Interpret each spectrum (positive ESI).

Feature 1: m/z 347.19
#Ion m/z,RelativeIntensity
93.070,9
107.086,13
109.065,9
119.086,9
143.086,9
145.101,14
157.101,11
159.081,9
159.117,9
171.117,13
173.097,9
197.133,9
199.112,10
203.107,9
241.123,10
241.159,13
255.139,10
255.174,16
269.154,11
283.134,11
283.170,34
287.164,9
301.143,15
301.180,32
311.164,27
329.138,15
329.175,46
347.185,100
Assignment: Low-mass fragments fit 171.117 C13H15+, 159.117 C12H15+, 157.101 C12H13+, 143.086 C11H11+, 119.086 C9H11+, 109.065 C7H9O+, 107.086 C8H11+, 93.070 C7H9+. Eluted at 7.2 min.

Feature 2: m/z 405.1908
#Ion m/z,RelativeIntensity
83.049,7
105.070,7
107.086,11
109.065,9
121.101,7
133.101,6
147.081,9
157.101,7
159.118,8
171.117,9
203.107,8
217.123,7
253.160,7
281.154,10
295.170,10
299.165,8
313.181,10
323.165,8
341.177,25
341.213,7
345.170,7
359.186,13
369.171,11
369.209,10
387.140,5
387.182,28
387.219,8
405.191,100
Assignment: Low-mass fragments fit 171.117 C13H15+, 157.101 C12H13+, 133.101 C10H13+, 121.101 C9H13+, 109.065 C7H9O+, 107.086 C8H11+, 105.070 C8H9+, 83.049 C5H7O+. Eluted at 7.2 min.

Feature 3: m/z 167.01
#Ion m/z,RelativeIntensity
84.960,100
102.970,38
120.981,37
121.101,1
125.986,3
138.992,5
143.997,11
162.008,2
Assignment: Probably not a sample metabolite as such: calcium adduct ion, CaC3H8N2O2Na+. Eluted at 7.2 min.

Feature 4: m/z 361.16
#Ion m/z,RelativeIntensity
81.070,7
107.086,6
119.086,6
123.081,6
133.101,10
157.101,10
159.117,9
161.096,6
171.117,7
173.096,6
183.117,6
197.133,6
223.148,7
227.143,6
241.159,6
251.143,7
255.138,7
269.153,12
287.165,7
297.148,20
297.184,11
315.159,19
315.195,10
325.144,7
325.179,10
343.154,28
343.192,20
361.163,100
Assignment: Low-mass fragments fit 171.117 C13H15+, 159.117 C12H15+, 157.101 C12H13+, 133.101 C10H13+, 123.081 C8H11O+, 119.086 C9H11+, 107.086 C8H11+, 81.070 C6H9+. Eluted at 7.2 min.

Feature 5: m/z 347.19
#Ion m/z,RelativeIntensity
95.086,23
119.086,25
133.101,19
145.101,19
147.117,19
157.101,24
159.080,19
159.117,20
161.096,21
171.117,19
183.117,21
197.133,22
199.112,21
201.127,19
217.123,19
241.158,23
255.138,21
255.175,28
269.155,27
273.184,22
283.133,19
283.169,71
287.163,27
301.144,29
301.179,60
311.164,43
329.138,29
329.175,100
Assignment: Low-mass fragments fit 171.117 C13H15+, 159.117 C12H15+, 157.101 C12H13+, 147.117 C11H15+, 133.101 C10H13+, 119.086 C9H11+, 95.086 C7H11+. Eluted at 7.3 min.

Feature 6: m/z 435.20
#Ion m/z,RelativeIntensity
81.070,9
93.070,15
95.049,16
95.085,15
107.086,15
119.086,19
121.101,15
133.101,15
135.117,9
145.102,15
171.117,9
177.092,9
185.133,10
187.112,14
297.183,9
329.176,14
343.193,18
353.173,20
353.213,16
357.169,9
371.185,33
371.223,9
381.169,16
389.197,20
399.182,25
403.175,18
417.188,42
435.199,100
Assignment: Low-mass fragments fit 171.117 C13H15+, 135.117 C10H15+, 133.101 C10H13+, 121.101 C9H13+, 119.086 C9H11+, 107.086 C8H11+, 95.085 C7H11+, 95.049 C6H7O+, 93.070 C7H9+, 81.070 C6H9+. Eluted at 7.3 min.

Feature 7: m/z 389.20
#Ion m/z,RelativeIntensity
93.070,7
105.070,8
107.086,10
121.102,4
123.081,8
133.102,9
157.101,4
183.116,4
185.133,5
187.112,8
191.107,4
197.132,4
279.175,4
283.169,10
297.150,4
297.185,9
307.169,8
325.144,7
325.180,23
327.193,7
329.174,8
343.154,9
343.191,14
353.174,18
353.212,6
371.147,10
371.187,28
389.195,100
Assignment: Likely metal adduct ion. Eluted at 7.3 min.

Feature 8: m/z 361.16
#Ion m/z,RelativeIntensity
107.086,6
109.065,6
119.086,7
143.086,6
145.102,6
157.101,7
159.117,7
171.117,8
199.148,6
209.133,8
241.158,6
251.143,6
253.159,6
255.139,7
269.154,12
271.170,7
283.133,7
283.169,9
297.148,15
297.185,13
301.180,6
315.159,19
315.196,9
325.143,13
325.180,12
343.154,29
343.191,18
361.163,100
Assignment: Low-mass fragments fit 171.117 C13H15+, 159.117 C12H15+, 157.101 C12H13+, 143.086 C11H11+, 119.086 C9H11+, 109.065 C7H9O+, 107.086 C8H11+. Eluted at 7.3 min.

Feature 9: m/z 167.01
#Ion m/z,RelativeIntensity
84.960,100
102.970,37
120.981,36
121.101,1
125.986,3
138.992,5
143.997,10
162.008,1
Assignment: Probably not a sample metabolite as such: calcium adduct ion, CaC3H8N2O2Na+. Eluted at 7.4 min.

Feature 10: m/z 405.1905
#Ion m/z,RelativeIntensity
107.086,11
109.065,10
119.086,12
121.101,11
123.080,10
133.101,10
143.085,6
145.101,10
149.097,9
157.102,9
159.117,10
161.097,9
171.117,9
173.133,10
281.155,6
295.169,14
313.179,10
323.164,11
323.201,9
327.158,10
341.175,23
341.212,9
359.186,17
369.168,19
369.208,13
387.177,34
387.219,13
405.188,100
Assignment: Low-mass fragments fit 173.133 C13H17+, 171.117 C13H15+, 159.117 C12H15+, 157.102 C12H13+, 149.097 C10H13O+, 143.085 C11H11+, 133.101 C10H13+, 123.080 C8H11O+, 121.101 C9H13+, 119.086 C9H11+, 109.065 C7H9O+, 107.086 C8H11+. Eluted at 7.4 min.

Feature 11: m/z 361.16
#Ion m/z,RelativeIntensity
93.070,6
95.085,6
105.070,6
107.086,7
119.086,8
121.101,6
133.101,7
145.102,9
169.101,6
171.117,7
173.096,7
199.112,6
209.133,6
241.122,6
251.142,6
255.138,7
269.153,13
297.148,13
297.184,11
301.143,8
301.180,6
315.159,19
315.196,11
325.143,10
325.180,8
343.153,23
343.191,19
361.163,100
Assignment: Probably not a sample metabolite as such: calcium adduct ion, CaC15H31NO4S+. Eluted at 7.4 min.

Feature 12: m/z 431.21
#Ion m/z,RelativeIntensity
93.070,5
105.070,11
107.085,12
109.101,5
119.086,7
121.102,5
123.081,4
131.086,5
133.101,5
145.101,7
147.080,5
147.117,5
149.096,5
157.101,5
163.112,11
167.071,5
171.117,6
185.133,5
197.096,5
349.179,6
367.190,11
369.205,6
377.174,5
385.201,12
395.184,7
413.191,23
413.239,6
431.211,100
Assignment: Low-mass fragments fit 171.117 C13H15+, 167.071 C9H11O3+, 163.112 C11H15O+, 157.101 C12H13+, 149.096 C10H13O+, 147.117 C11H15+, 133.101 C10H13+, 131.086 C10H11+, 123.081 C8H11O+, 121.102 C9H13+, 119.086 C9H11+, 109.101 C8H13+, 107.085 C8H11+, 105.070 C8H9+, 93.070 C7H9+. Eluted at 7.4 min.

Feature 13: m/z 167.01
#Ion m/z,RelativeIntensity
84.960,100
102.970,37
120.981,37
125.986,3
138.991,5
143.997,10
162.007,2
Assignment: Probably not a sample metabolite as such: calcium adduct ion, CaC3H8N2O2Na+. Eluted at 7.5 min.

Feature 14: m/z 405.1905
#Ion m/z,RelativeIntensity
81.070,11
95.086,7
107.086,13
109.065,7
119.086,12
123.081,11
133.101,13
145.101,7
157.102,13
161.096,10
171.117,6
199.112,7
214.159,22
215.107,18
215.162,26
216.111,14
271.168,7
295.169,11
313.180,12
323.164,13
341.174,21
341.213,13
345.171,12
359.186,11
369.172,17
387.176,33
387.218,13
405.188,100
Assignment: Low-mass fragments fit 171.117 C13H15+, 157.102 C12H13+, 133.101 C10H13+, 123.081 C8H11O+, 119.086 C9H11+, 109.065 C7H9O+, 107.086 C8H11+, 95.086 C7H11+, 81.070 C6H9+. Eluted at 7.5 min.

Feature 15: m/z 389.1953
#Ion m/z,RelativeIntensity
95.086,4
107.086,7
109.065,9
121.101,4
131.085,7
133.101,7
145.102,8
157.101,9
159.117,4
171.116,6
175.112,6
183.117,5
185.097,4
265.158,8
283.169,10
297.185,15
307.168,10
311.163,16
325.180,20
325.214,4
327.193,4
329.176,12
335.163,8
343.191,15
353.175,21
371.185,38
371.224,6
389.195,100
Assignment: Low-mass fragments fit 159.117 C12H15+, 157.101 C12H13+, 133.101 C10H13+, 131.085 C10H11+, 121.101 C9H13+, 109.065 C7H9O+, 107.086 C8H11+, 95.086 C7H11+. Eluted at 7.6 min.

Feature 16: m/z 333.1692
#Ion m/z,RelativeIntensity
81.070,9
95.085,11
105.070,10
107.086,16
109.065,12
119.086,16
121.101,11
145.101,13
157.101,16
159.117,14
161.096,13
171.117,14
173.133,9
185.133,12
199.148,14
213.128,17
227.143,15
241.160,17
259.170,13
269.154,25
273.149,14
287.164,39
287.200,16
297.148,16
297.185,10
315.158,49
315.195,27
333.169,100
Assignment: Low-mass fragments fit 173.133 C13H17+, 171.117 C13H15+, 159.117 C12H15+, 157.101 C12H13+, 121.101 C9H13+, 119.086 C9H11+, 109.065 C7H9O+, 107.086 C8H11+, 105.070 C8H9+, 95.085 C7H11+, 81.070 C6H9+. Eluted at 7.6 min.

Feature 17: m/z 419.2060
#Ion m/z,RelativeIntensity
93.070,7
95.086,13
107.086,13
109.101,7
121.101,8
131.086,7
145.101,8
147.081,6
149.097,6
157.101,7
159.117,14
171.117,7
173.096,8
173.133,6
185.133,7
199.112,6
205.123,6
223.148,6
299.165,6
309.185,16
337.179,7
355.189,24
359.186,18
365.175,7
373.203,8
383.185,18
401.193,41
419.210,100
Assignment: Low-mass fragments fit 173.133 C13H17+, 171.117 C13H15+, 159.117 C12H15+, 157.101 C12H13+, 149.097 C10H13O+, 131.086 C10H11+, 121.101 C9H13+, 109.101 C8H13+, 107.086 C8H11+, 95.086 C7H11+, 93.070 C7H9+. Eluted at 7.6 min.

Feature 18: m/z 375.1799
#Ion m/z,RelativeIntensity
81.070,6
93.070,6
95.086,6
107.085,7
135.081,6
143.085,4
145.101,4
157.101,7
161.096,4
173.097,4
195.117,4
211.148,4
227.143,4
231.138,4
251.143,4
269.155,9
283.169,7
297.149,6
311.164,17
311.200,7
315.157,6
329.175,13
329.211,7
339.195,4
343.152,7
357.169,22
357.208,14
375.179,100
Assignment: Low-mass fragments fit 157.101 C12H13+, 143.085 C11H11+, 135.081 C9H11O+, 107.085 C8H11+, 95.086 C7H11+, 93.070 C7H9+, 81.070 C6H9+. Eluted at 7.6 min.

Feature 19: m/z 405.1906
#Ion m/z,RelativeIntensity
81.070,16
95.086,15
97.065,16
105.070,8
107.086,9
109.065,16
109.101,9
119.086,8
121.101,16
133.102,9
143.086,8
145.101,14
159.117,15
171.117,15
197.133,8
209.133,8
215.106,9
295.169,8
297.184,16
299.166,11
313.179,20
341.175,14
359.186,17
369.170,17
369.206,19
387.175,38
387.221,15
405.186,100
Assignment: Low-mass fragments fit 171.117 C13H15+, 159.117 C12H15+, 143.086 C11H11+, 133.102 C10H13+, 121.101 C9H13+, 119.086 C9H11+, 109.101 C8H13+, 109.065 C7H9O+, 107.086 C8H11+, 105.070 C8H9+, 97.065 C6H9O+, 95.086 C7H11+, 81.070 C6H9+. Eluted at 7.6 min.

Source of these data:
Source given for the study: environmental samples
Mass spectrometer: Q Exactive
Study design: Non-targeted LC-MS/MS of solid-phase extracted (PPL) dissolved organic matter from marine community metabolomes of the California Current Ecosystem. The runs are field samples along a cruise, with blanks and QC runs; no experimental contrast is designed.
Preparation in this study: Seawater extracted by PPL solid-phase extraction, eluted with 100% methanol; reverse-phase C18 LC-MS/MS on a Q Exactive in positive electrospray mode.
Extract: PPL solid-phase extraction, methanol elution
Material: seawater dissolved organic matter
Method: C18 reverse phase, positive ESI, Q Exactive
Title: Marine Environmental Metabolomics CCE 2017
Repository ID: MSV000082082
